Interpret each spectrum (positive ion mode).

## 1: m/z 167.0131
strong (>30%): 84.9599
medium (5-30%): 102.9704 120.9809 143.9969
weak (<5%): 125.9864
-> Reads as inorganic or metal-containing ion. RT = 216 s

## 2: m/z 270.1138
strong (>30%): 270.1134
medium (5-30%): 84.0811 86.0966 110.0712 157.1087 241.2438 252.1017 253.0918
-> Ion formula probably C11H21NNaO3S+. This ion alone may not settle the call. RT = 218 s

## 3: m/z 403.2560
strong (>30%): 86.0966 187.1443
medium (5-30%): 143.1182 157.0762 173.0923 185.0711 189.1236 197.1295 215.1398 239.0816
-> Likely formula C18H34N4O6 ([M+H]+, ion C18H35N4O6+). This scan alone may not settle the call. RT = 219 s

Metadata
Organism listed for the study: Coral
Instrument: Q Exactive
Study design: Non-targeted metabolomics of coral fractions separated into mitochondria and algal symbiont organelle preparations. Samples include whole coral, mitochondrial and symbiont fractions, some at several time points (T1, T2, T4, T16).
Data set: Coral Organelles
Keywords: Coral, non-targted metabolomics
